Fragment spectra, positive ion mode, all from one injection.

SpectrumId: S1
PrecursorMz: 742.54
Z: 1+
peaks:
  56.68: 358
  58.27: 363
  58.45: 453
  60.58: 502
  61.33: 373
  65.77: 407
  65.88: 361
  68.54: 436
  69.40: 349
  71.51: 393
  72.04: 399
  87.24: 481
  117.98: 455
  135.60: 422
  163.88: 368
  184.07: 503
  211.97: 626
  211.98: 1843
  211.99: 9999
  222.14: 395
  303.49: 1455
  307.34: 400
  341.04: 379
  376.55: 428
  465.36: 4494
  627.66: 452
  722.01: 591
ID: Best ion formula, uncertain: C41H77NO8P+. This spectrum alone may not be enough to confirm it. It comes off at 2.7 min.

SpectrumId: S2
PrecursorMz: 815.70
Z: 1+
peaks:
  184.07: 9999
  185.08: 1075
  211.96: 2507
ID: Ion C47H96N2O6P+, likely [M+H]+ of C47H95N2O6P; structure open. A better scan would help confirm this. Confidence 0.89. It comes off at 8.9 min.

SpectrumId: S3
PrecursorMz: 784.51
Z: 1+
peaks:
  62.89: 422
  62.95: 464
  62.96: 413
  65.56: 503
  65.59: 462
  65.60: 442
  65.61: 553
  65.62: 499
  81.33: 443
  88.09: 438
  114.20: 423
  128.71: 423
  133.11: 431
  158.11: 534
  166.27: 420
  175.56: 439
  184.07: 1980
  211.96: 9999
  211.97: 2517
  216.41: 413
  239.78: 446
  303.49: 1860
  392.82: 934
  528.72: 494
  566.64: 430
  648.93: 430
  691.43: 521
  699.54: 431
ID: Best ion formula, uncertain: C42H75NO10P+. A better scan would help confirm this. It comes off at 9.0 min.

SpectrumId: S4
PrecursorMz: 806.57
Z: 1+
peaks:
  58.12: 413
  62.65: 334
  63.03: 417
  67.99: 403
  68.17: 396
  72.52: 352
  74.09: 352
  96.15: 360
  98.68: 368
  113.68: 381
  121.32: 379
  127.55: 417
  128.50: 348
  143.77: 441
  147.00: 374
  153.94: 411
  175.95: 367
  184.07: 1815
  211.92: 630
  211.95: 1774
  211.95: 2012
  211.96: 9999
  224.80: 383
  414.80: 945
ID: Best ion formula, uncertain: C46H81NO8P+. A better scan would help confirm this. It comes off at 9.1 min.

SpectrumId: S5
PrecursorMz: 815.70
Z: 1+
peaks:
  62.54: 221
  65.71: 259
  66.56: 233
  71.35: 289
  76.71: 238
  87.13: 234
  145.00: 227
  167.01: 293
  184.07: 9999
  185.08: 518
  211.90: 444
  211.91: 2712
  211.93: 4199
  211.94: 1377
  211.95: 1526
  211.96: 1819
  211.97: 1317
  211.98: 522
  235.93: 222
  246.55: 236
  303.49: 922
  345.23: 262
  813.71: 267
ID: Ion formula C47H96N2O6P+; adduct and structure open. A better scan would help confirm this. It comes off at 9.3 min.

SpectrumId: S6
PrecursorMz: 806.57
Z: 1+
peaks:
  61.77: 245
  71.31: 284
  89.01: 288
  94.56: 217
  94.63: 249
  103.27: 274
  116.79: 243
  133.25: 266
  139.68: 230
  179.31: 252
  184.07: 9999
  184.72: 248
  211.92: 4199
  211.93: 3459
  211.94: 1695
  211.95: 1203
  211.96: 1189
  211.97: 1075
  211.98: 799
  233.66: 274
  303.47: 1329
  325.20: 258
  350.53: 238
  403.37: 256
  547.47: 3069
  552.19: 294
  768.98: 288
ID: Ion C46H81NO8P+, likely [M+H]+ of C46H80NO8P; structure open. Likely class: Glycerophospholipids. A better scan would help confirm this. Confidence 0.85. It comes off at 9.9 min.

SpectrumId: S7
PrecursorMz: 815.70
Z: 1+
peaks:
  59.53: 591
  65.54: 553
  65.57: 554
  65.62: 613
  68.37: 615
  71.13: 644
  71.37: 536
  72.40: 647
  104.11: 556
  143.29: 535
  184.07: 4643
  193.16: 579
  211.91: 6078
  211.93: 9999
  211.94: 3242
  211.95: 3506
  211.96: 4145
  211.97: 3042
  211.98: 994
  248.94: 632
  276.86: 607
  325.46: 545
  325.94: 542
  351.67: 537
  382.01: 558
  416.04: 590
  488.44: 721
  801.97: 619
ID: Ion formula C47H96N2O6P+; adduct and structure open. A better scan would help confirm this. It comes off at 10.1 min.

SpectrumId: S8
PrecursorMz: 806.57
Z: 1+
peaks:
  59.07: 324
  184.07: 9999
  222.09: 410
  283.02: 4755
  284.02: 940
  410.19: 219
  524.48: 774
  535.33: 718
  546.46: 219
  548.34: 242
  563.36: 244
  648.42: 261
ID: Ion C46H81NO8P+, likely [M+H]+ of C46H80NO8P; structure open. A better scan would help confirm this. Confidence 0.93. It comes off at 10.8 min.

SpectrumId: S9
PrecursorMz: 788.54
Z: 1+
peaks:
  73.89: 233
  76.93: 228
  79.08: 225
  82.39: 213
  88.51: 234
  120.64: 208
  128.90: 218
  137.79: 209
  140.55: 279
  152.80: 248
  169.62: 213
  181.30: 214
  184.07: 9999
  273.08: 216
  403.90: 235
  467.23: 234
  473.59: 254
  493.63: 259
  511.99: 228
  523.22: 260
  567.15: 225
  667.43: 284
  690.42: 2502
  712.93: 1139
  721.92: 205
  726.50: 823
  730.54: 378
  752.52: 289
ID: Best ion formula, uncertain: C42H79NO10P+. Likely class: Glycerophospholipids. A better scan would help confirm this. Confidence 0.87. It comes off at 11.4 min.

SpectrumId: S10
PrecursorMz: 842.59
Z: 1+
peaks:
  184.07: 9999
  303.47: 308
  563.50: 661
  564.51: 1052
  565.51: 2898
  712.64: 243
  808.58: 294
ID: Best ion formula, uncertain: C46H85NO10P+. A better scan would help confirm this. Confidence 0.68. It comes off at 11.7 min.

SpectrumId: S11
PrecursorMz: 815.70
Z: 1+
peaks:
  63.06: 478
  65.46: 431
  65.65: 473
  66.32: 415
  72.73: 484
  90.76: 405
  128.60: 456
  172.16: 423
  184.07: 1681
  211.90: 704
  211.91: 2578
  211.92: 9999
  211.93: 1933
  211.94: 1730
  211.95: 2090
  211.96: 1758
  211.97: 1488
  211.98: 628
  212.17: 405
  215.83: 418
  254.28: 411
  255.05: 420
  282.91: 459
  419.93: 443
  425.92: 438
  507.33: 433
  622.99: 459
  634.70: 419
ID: Ion formula C47H96N2O6P+; adduct and structure open. A better scan would help confirm this. It comes off at 12.1 min.

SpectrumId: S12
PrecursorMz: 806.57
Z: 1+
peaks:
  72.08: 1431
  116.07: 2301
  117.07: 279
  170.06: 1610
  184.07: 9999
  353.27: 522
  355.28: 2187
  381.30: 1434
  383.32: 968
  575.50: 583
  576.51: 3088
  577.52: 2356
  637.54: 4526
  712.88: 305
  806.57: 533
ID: Ion C46H81NO8P+, likely [M+H]+ of C46H80NO8P; structure open. Likely class: Glycerophospholipids. A better scan would help confirm this. Confidence 0.71. It comes off at 12.5 min.

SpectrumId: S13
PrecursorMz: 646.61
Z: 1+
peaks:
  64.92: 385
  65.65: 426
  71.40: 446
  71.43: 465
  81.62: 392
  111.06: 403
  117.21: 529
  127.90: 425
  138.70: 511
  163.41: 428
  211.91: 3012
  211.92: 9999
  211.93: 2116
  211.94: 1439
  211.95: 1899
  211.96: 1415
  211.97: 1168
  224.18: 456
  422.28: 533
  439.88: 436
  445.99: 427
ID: Likely inorganic or metal-containing ion. A better scan would help confirm this. Confidence 0.78. It comes off at 12.5 min.

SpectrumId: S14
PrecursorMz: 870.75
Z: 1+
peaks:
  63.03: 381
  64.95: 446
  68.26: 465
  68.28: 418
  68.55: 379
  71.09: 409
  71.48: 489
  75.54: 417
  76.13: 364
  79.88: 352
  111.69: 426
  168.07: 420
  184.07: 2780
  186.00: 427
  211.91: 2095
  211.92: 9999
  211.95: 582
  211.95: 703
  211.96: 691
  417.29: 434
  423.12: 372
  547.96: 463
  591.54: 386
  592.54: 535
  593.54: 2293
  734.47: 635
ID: Best ion formula, uncertain: C55H100NO6+. A better scan would help confirm this. It comes off at 13.1 min.

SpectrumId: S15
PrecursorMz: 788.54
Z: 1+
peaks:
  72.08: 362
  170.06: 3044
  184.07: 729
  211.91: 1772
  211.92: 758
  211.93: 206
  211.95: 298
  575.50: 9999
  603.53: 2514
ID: Lipid PS 36:2 (C42H78NO10P, [M+H]+); chains and positions are not fixed. A better scan would help confirm this. Confidence 0.93. It comes off at 13.3 min.

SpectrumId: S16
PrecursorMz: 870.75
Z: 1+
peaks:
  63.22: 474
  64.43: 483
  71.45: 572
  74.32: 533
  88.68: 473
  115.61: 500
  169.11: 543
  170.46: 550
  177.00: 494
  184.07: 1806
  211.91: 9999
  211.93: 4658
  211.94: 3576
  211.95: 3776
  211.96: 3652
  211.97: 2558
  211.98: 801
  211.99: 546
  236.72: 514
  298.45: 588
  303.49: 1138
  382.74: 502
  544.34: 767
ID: Best ion formula, uncertain: C55H100NO6+. A better scan would help confirm this. It comes off at 13.9 min.

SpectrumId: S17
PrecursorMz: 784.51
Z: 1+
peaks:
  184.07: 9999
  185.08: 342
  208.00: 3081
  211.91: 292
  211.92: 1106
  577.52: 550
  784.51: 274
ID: Tentatively the lipid PS 36:4 (C42H74NO10P, [M+H]+). This spectrum alone may not be enough to confirm it. Confidence 0.58. It comes off at 14.1 min.

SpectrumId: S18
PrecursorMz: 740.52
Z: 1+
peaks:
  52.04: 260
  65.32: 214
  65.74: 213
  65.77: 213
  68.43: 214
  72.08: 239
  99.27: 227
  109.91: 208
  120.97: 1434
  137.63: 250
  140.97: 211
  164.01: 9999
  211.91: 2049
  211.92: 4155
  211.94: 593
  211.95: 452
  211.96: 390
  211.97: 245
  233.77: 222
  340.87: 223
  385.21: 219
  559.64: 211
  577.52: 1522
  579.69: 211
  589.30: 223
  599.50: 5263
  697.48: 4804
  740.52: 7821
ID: Ion C39H76NNaO8P+, likely [M+Na]+ of C39H76NO8P; structure open. Likely class: Glycerophospholipids. A better scan would help confirm this. Confidence 0.85. It comes off at 14.5 min.

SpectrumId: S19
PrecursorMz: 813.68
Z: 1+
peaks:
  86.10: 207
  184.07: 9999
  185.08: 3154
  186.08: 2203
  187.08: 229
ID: Ion C47H94N2O6P+, likely [M+H]+ of C47H93N2O6P; structure open. Likely class: Sphingolipids. A better scan would help confirm this. Confidence 0.87. It comes off at 14.7 min.

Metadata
Sample origin: Saccharomyces cerevisiae
Instrument: Q Exactive
Study design: Targeted lipidomics validation of LipidCreator transition lists in a yeast lipid matrix. Target lipids were spiked into Saccharomyces cerevisiae extract alongside decoy lipids to assess true and false identifications. No experimental group comparison is designed.
Material: yeast lipid extract spiked with target lipid standards
Method: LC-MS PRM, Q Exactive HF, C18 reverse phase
Dataset: MetaboLights MTBLS1376 - GNPS LipidCreator workbench to probe the lipidomic landscape - Targeted lipidomics analysis of S. cerevisiae to determine true and false identification
Tags: GNPS Metabolomics MetaboLights
Repository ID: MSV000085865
